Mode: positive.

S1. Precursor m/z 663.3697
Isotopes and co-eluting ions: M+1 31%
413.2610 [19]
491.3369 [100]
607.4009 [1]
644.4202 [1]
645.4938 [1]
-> Tentative formulas, best first: C31H55N2O13+ (81% of fragment height). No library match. It comes off at 88.7 min. CE 35.

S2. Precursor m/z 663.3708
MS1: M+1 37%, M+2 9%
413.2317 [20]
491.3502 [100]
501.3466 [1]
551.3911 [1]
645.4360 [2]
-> Tentative formulas, best first: C34H56NaO11+ (87% of fragment height). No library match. It comes off at 88.8 min. CE 35.

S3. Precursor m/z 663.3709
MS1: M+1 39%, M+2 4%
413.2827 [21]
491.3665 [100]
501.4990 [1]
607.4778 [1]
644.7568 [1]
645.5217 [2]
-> Tentative formulas, best first: C40H55O6S+ (75% of fragment height). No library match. It comes off at 89.1 min. CE 35.

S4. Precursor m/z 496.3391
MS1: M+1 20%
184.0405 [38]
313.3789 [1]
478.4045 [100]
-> Tentative composition C24H51NO7P+. This scan alone may not settle the call. Much of the strong signal is not assigned to this ion. It comes off at 89.8 min. CE 35.

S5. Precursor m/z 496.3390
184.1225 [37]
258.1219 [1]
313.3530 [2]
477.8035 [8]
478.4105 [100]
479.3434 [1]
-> Tentative composition C24H51NO7P+. This scan alone may not settle the call. Much of the strong signal is not assigned to this ion. It comes off at 89.8 min. CE 35.

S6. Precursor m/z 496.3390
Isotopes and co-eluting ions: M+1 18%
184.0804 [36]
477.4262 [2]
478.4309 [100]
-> Tentative composition C24H51NO7P+. This scan alone may not settle the call. Much of the strong signal is not assigned to this ion. It comes off at 89.9 min. CE 35.

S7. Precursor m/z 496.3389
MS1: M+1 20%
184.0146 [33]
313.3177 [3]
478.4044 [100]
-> Tentative composition C24H51NO7P+. This scan alone may not settle the call. Much of the strong signal is not assigned to this ion. It comes off at 89.9 min. CE 35.

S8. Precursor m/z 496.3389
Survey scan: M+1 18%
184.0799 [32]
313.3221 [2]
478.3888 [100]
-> Tentative composition C24H51NO7P+. This scan alone may not settle the call. Much of the strong signal is not assigned to this ion. It comes off at 89.9 min. CE 35.

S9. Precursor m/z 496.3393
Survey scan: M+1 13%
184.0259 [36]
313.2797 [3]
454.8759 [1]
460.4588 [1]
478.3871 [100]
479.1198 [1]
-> Tentative composition C24H51NO7P+. This scan alone may not settle the call. Much of the strong signal is not assigned to this ion. It comes off at 90.0 min. CE 35.

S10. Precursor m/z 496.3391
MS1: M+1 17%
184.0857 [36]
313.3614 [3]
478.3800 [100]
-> Tentative composition C24H51NO7P+. This scan alone may not settle the call. Much of the strong signal is not assigned to this ion. It comes off at 90.0 min. CE 35.

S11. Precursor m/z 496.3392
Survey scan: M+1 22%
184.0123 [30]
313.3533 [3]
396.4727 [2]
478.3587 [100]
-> Tentative composition C24H51NO7P+. This scan alone may not settle the call. Much of the strong signal is not assigned to this ion. It comes off at 90.0 min. CE 35.

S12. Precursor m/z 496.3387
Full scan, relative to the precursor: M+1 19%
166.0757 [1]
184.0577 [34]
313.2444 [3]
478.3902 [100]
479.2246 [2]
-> Tentative composition C24H51NO7P+. Much of the strong signal is not assigned to this ion. It comes off at 90.1 min. CE 35.

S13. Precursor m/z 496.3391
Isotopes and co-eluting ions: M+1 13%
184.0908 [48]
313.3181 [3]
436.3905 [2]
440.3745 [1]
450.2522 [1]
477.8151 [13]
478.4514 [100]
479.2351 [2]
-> Tentative composition C24H51NO7P+. This scan alone may not settle the call. Much of the strong signal is not assigned to this ion. It comes off at 90.1 min. CE 35.

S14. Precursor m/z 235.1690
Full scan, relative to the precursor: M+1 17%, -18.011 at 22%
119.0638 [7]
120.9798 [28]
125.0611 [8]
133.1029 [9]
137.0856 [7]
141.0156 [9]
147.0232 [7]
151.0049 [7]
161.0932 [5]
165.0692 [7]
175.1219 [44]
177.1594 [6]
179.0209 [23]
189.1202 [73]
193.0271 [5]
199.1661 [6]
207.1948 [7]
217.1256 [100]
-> Tentative composition C15H23O2+. This scan alone may not settle the call. Much of the strong signal is not assigned to this ion. It comes off at 90.2 min. CE 35.

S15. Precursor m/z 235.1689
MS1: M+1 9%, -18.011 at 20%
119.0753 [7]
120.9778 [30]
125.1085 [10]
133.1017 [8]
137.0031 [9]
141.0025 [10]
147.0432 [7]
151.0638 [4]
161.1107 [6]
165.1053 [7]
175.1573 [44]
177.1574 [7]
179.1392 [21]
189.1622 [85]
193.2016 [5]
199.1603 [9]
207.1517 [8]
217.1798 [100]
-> Tentative composition C15H23O2+. This scan alone may not settle the call. Much of the strong signal is not assigned to this ion. It comes off at 90.3 min. CE 35.

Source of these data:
Listed for the study as a whole: Petroselinum crispum, blank sample
Mass spectrometer: LTQ-FT (Thermo Fisher Scientific)
Run details: treatment: cultivation shelf grown, 15N labeled; tissue: shoot; cultivar: Paramount; organism: Petroselinum crispum
Dataset: LC-MS analysis of parsley
